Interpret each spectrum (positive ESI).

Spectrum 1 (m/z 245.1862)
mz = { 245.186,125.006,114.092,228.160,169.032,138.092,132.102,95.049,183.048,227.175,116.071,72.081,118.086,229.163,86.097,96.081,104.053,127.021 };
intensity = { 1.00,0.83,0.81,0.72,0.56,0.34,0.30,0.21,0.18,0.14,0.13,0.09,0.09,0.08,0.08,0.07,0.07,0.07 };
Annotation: C12H25N2O3+; most likely C12H24N2O3 as [M+H]+. No structure assigned. Observed at 52 s.
Annotated peaks: 72.081: C4H10N+ | 86.097: C5H12N+ | 95.049: C6H7O+ | 96.081: C6H10N+ | 114.092: C6H12NO+ | 116.071: C5H10NO2+ | 118.086: C5H12NO2+ | 132.102: C6H14NO2+ | 227.175: C12H23N2O2+ (H2O lost) | 228.160: C12H22NO3+ (NH3 lost) | 245.186: precursor
Ranked candidates for C12H24N2O3 [M+H]+: 21% N-(6-aminohexanoyl)-6-aminohexanoic acid, NCCCCCC(=O)NCCCCCC(=O)O | 4% 5-[(5-amino-2-methylpentanoyl)amino]-2-methylpentanoic acid, CC(CCCNC(=O)C(C)CCCN)C(=O)O | 75% something else

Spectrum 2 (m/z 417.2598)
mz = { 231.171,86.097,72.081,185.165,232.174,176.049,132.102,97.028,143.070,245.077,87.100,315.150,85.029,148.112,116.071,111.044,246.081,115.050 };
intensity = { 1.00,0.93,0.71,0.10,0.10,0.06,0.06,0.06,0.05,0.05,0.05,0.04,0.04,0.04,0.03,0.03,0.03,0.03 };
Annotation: Ranked ion formulas (unconfirmed): C20H37N2O7+ (83% of fragment height). If C20H37N2O7+: peaks explained: 245.077 C9H13N2O6+, 231.171 C11H23N2O3+, 185.165 C10H21N2O+, 143.070 C7H11O3+, 132.102 C6H14NO2+, 97.028 C5H5O2+, 86.097 C5H12N+, 85.029 C4H5O2+, 72.081 C4H10N+. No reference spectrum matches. Observed at 55 s.

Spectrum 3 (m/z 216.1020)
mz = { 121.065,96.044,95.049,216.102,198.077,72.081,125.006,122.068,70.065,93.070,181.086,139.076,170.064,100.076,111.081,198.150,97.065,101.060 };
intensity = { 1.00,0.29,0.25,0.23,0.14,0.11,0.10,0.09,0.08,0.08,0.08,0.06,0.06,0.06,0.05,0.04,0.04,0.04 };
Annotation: Tentative composition C13H14NO2+. Observed at 56 s.
Annotated peaks: 70.065: C4H8N+ | 93.070: C7H9+ | 95.049: C6H7O+ | 96.044: C5H6NO+ | 97.065: C6H9O+ | 100.076: C5H10NO+ | 101.060: C5H9O2+ | 111.081: C7H11O+ | 121.065: C8H9O+ (C5H5NO lost) | 139.076: C8H11O2+ (C5H3N lost) | 216.102: precursor

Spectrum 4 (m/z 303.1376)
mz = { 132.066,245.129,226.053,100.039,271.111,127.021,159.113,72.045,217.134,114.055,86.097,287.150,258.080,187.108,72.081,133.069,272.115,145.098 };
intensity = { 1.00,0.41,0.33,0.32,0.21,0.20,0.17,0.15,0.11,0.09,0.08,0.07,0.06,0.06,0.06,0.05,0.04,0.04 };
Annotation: Tentative composition C13H23N2O4S+. Observed at 57 s.
Annotated peaks: 72.045: C3H6NO+ | 72.081: C4H10N+ | 86.097: C5H12N+ | 100.039: C4H6NO2+ | 114.055: C5H8NO2+ | 127.021: C6H7OS+ | 132.066: C5H10NO3+ | 159.113: C7H15N2O2+ | 187.108: C8H15N2O3+ | 217.134: C13H17N2O+ (H6O3S lost) | 226.053: C10H12NO3S+ (C3H11NO lost) | 258.080: C11H16NO4S+ (C2H7N lost) | 271.111: C12H19N2O3S+ (CH4O lost)

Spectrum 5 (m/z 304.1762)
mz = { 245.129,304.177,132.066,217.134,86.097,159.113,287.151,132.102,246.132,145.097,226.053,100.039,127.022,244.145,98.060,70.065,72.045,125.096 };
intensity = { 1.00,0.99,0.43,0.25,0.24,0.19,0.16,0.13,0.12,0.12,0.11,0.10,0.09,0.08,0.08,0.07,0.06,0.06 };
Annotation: [M+H]+ of C15H21N5O2; a weak lead is N=C(N)NCCCC1NC(=O)C(Cc2ccccc2)NC1=O or something close to it. A better scan would help confirm this. Observed at 59 s.
Annotated peaks: 70.065: C4H8N+ | 72.045: C3H6NO+ | 86.097: C5H12N+ | 98.060: C5H8NO+ | 100.039: C4H6NO2+ | 125.096: C8H13O+ | 132.102: C6H14NO2+ | 145.097: C6H13N2O2+ | 159.113: C7H15N2O2+ | 217.134: C13H17N2O+ (C2H5N3O lost) | 244.145: C14H18N3O+ (CH4N2O lost) | 245.129: C14H17N2O2+ (CH5N3 lost) | 287.151: C15H19N4O2+ (NH3 lost) | 304.177: precursor
Ranked candidates for C15H21N5O2 [M+H]+: 61% N=C(N)NCCCC1NC(=O)C(Cc2ccccc2)NC1=O | 39% something else

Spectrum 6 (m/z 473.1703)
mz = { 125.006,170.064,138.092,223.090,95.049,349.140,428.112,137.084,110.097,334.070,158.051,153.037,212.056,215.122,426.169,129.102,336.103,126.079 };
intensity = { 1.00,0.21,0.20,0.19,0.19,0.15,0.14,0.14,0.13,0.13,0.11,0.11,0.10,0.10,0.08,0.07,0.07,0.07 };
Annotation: Neutral losses: C2H7N to 428.112. Low-mass fragments fit 138.092 C8H12NO+, 129.102 C6H13N2O+, 110.097 C7H12N+, 95.049 C6H7O+. Ranked ion formulas (unconfirmed): C19H29N4O8S+ (100% of fragment height). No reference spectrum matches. Observed at 64 s.

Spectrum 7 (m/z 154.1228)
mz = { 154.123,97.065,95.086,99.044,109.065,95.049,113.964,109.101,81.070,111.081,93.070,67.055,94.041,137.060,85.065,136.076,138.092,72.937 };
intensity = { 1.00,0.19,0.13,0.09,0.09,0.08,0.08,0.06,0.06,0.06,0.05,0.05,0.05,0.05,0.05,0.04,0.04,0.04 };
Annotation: C9H16NO+; most likely C9H15NO as [M+H]+. No structure assigned. Observed at 65 s.
Annotated peaks: 67.055: C5H7+ (C4H9NO lost) | 81.070: C6H9+ (C3H7NO lost) | 85.065: C5H9O+ (C4H7N lost) | 93.070: C7H9+ (C2H7NO lost) | 94.041: C6H6O+• | 95.049: C6H7O+ (C3H9N lost) | 95.086: C7H11+ (C2H5NO lost) | 97.065: C6H9O+ (C3H7N lost) | 109.065: C7H9O+ (C2H7N lost) | 109.101: C8H13+ (CH3NO lost) | 111.081: C7H11O+ (C2H5N lost) | 138.092: C8H12NO+ (CH4 lost) | 154.123: precursor

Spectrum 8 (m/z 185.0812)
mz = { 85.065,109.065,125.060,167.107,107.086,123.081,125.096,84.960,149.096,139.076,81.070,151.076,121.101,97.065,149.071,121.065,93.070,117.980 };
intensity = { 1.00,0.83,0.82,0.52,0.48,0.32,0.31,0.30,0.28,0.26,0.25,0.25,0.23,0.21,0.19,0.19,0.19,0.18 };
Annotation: C9H13O4+; most likely C9H12O4 as [M+H]+. No structure assigned. Observed at 67 s.
Annotated peaks: 81.070: C6H9+ | 85.065: C5H9O+ | 93.070: C7H9+ (C2H4O4 lost) | 97.065: C6H9O+ (C3H4O3 lost) | 107.086: C8H11+ (CH2O4 lost) | 109.065: C7H9O+ (C2H4O3 lost) | 121.065: C8H9O+ (CH2O2 + H2O lost) | 123.081: C8H11O+ (CH2O3 lost) | 125.060: C7H9O2+ (C2H4O2 lost) | 139.076: C8H11O2+ (CH2O2 lost)

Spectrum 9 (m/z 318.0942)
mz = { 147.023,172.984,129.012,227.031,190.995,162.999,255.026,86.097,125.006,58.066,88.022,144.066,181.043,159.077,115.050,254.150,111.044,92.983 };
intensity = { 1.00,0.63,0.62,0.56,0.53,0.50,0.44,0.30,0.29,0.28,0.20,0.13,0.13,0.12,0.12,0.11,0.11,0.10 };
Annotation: Neutral losses: C3H9NO2 to 227.031. Ranked ion formulas (unconfirmed): C12H20N3O3S2+ (97% of fragment height). The first would be C12H19N3O3S2 as [M+H]+. If C12H20N3O3S2+: fragment formulas: 255.026 C10H11N2O2S2+, 254.150 C12H20N3O3+, 227.031 C9H11N2OS2+, 190.995 C5H7N2O2S2+, 181.043 C8H9N2OS+, 172.984 C5H5N2OS2+, 162.999 C4H7N2OS2+, 159.077 C6H11N2O3+, 144.066 C6H10NO3+, 129.012 C4H5N2OS+, 125.006 C6H5OS+, 115.050 C4H7N2O2+, 111.044 C6H7O2+, 92.983 C2H5S2+, 88.022 C3H6NS+, 86.097 C5H12N+, 58.066 C3H8N+. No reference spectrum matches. Observed at 67 s.

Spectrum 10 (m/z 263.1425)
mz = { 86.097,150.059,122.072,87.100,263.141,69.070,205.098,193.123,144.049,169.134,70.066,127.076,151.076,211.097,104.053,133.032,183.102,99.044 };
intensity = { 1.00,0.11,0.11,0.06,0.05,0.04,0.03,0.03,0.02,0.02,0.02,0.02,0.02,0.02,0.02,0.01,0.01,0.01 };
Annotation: [M+H]+ of C11H22N2O3S; probably Leu-met, CSCCC(NC(=O)C(N)CC(C)C)C(=O)O or a near isomer. Observed at 68 s.
Annotated peaks: 69.070: C5H9+ | 86.097: C5H12N+ | 150.059: C5H12NO2S+ | 263.141: precursor
Ranked candidates for C11H22N2O3S [M+H]+: 42% Leu-met, CSCCC(NC(=O)C(N)CC(C)C)C(=O)O | 8% H-Ile-Met-OH, CCC(C)C(N)C(=O)NC(CCSC)C(=O)O | 50% something else

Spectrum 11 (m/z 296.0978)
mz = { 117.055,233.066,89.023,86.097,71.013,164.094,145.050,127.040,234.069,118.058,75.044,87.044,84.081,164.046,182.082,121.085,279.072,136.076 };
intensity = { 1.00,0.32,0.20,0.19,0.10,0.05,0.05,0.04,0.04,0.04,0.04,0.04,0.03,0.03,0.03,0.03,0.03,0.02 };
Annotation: Tentative composition C10H18NO9+. Observed at 70 s.
Annotated peaks: 71.013: C3H3O2+ | 86.097: C5H12N+ | 89.023: C3H5O3+ | 117.055: C5H9O3+ | 127.040: C6H7O3+ | 145.050: C6H9O4+ | 233.066: C9H13O7+ (CH5NO2 lost)

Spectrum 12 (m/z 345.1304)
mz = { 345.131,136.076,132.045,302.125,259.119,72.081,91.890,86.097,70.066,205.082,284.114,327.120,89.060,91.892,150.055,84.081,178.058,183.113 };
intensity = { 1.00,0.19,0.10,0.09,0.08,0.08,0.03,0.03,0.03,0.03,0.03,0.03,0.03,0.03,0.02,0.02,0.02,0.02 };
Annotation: Neutral losses: H2O to 327.120, HNCO to 302.125. Low-mass fragments fit 136.076 C8H10NO+, 89.060 C4H9O2+, 86.097 C5H12N+, 84.081 C5H10N+, 72.081 C4H10N+, 70.066 C4H8N+. Commonly read as 136.076 (tyrosine immonium), 86.097 (leucine or isoleucine immonium), 70.066 (proline immonium), though other structures fit. Ranked ion formulas (unconfirmed): C15H25N2O3S2+ (81% of fragment height). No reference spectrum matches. Observed at 71 s.

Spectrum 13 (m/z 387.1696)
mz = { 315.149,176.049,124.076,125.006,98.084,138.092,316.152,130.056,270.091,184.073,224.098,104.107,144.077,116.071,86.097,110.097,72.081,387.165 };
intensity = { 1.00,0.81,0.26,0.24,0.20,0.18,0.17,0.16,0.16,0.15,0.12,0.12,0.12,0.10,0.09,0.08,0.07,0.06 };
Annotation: Low-mass fragments fit 144.077 C5H10N3O2+, 138.092 C8H12NO+, 124.076 C7H10NO+, 116.071 C5H10NO2+, 110.097 C7H12N+, 104.107 C5H14NO+, 86.097 C5H12N+, 72.081 C4H10N+. Ranked ion formulas (unconfirmed): C16H27N4O5S+ (100% of fragment height). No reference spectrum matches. Observed at 75 s.

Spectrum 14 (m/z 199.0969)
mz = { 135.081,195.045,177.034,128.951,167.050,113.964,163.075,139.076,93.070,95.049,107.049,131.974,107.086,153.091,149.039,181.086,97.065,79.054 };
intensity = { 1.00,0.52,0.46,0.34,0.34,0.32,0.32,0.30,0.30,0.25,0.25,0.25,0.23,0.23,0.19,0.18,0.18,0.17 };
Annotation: C10H15O4+; most likely C10H14O4 as [M+H]+. No structure assigned. Observed at 76 s.
Annotated peaks: 79.054: C6H7+ | 93.070: C7H9+ | 95.049: C6H7O+ | 97.065: C6H9O+ | 107.049: C7H7O+ (C3H8O3 lost) | 107.086: C8H11+ (C2H4O4 lost) | 135.081: C9H11O+ (CH2O2 + H2O lost) | 139.076: C8H11O2+ (C2H4O2 lost) | 153.091: C9H13O2+ (CH2O2 lost) | 163.075: C10H11O2+ (2 H2O lost) | 181.086: C10H13O3+ (H2O lost)

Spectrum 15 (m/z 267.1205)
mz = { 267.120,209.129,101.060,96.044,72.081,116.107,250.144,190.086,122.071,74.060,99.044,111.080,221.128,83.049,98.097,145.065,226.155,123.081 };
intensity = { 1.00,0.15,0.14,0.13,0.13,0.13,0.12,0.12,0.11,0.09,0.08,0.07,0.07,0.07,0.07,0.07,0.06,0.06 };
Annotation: Tentative composition C12H20NaO5+. This ion alone may not settle the call. Observed at 79 s.

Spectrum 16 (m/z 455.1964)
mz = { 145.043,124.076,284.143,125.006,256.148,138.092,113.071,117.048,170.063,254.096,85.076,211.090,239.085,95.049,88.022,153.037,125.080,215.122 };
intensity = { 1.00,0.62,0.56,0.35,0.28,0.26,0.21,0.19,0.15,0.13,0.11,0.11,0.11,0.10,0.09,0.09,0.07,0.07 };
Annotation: Ranked ion formulas (unconfirmed): C20H31N4O6S+ (94% of fragment height). The first would be C20H30N4O6S as [M+H]+. If C20H31N4O6S+: fragments: 284.143 C13H22N3O2S+, 256.148 C12H22N3OS+, 254.096 C11H16N3O2S+, 215.122 C10H19N2OS+, 211.090 C10H15N2OS+, 170.063 C8H12NOS+, 153.037 C8H9OS+, 145.043 C5H9N2OS+, 138.092 C8H12NO+, 125.006 C6H5OS+, 124.076 C7H10NO+, 117.048 C4H9N2S+, 113.071 C5H9N2O+, 95.049 C6H7O+, 88.022 C3H6NS+, 85.076 C4H9N2+. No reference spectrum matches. Observed at 80 s.

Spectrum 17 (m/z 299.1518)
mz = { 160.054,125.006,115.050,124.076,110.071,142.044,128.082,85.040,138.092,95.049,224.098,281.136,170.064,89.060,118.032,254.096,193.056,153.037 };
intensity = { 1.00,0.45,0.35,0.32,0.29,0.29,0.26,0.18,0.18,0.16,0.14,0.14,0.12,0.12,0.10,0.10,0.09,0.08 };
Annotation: Low-mass fragments fit 138.092 C8H12NO+, 128.082 C5H10N3O+, 124.076 C7H10NO+, 115.050 C4H7N2O2+, 110.071 C5H8N3+, 95.049 C6H7O+, 89.060 C4H9O2+, 85.040 C3H5N2O+. Commonly read as 110.071 (histidine immonium), though other structures fit. Formula: undetermined. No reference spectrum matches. Observed at 85 s.

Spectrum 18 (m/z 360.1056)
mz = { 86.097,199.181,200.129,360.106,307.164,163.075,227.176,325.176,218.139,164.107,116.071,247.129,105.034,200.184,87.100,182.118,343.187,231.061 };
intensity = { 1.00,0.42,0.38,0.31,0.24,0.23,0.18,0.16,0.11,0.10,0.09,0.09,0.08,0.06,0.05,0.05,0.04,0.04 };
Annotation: Low-mass fragments fit 164.107 C10H14NO+, 116.071 C5H10NO2+, 86.097 C5H12N+. Commonly read as 86.097 (leucine or isoleucine immonium), though other structures fit. Formula: undetermined. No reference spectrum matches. Observed at 90 s.

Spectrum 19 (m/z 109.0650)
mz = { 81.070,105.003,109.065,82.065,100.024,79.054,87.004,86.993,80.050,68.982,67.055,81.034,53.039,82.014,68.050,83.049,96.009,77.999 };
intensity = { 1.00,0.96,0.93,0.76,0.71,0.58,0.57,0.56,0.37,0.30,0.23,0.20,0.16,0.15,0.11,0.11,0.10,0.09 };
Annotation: Composition C7H9O+; not identified further. A better scan would help confirm this. Observed at 94 s.

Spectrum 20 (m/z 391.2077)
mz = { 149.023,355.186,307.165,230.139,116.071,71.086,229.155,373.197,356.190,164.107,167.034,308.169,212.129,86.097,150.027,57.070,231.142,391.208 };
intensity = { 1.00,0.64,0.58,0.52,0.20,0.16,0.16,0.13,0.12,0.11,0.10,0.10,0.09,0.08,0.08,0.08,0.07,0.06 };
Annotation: Tentative composition C17H31N2O8+. This spectrum alone may not be enough to confirm it. Observed at 97 s.
Annotated peaks: 57.070: C4H9+ | 71.086: C5H11+ | 86.097: C5H12N+ | 116.071: C5H10NO2+ | 149.023: C8H5O3+ | 164.107: C10H14NO+ | 167.034: C8H7O4+ | 212.129: C11H18NO3+ | 229.155: C11H21N2O3+ | 230.139: C11H20NO4+ | 307.165: C16H23N2O4+ (CH8O4 lost) | 355.186: C17H27N2O6+ (2 H2O lost) | 373.197: C17H29N2O7+ (H2O lost) | 391.208: precursor

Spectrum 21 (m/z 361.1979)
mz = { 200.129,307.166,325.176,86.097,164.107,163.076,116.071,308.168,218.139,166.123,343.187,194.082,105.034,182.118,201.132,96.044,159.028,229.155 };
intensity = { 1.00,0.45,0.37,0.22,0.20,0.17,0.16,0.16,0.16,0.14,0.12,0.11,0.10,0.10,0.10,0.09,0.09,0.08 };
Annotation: C16H29N2O7+; most likely C16H28N2O7 as [M+H]+. No structure assigned. Likely class: Carboxylic acids and derivatives. Observed at 97 s.
Annotated peaks: 86.097: C5H12N+ | 96.044: C5H6NO+ | 105.034: C7H5O+ | 116.071: C5H10NO2+ | 163.076: C10H11O2+ | 164.107: C10H14NO+ | 166.123: C10H16NO+ | 182.118: C10H16NO2+ | 194.082: C10H12NO3+ | 200.129: C10H18NO3+ | 218.139: C10H20NO4+ | 229.155: C11H21N2O3+ | 307.166: C16H23N2O4+ (3 H2O lost) | 325.176: C16H25N2O5+ (2 H2O lost) | 343.187: C16H27N2O6+ (H2O lost)

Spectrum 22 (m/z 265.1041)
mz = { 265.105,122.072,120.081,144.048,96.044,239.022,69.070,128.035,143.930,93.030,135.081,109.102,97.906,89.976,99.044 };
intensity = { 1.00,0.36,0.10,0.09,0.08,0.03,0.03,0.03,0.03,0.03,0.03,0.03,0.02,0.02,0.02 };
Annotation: Low-mass fragments fit 135.081 C9H11O+, 122.072 C6H8N3+, 109.102 C8H13+, 99.044 C5H7O2+, 96.044 C5H6NO+, 69.070 C5H9+. Ranked ion formulas (unconfirmed): C10H13N6O3+ (59% of fragment height). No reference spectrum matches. Observed at 98 s.

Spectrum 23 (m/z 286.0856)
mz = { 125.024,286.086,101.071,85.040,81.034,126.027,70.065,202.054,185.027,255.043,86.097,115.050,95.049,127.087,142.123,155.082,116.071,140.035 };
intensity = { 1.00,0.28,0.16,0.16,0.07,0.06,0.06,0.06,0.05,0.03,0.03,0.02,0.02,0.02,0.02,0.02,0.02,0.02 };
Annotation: Tentative composition C11H16N3O4S+. Observed at 98 s.
Annotated peaks: 70.065: C4H8N+ | 81.034: C5H5O+ | 85.040: C3H5N2O+ | 101.071: C4H9N2O+ | 125.024: C6H5O3+ | 185.027: C8H9O3S+ | 202.054: C8H12NO3S+ (C3H4N2O lost) | 286.086: precursor

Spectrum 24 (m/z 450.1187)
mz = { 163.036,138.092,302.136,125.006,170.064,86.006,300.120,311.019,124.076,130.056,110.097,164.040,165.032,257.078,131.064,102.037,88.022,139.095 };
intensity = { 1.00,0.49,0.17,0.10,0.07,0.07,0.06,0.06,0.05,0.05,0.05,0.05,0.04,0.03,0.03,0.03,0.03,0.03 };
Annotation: Low-mass fragments fit 138.092 C8H12NO+, 124.076 C7H10NO+. Formula: undetermined. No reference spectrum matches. Observed at 111 s.

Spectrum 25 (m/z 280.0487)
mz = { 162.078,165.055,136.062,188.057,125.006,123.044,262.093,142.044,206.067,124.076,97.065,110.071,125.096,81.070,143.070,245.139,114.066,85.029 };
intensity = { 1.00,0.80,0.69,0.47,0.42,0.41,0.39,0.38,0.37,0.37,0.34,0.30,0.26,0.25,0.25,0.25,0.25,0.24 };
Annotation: Low-mass fragments fit 162.078 C7H8N5+, 143.070 C7H11O3+, 136.062 C5H6N5+, 125.096 C8H13O+, 124.076 C7H10NO+, 123.044 C7H7O2+, 114.066 C4H8N3O+, 110.071 C5H8N3+, 97.065 C6H9O+, 85.029 C4H5O2+, 81.070 C6H9+. Commonly read as 136.062 (protonated adenine), 110.071 (histidine immonium), though other structures fit. Formula: undetermined. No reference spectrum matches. Observed at 113 s.

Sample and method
Organism: Homo sapiens
MS platform: Q Exactive
Study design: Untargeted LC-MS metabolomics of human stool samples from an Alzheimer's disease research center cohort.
Run details: material: stool
Dataset: U19 Stanford ADRC Samples
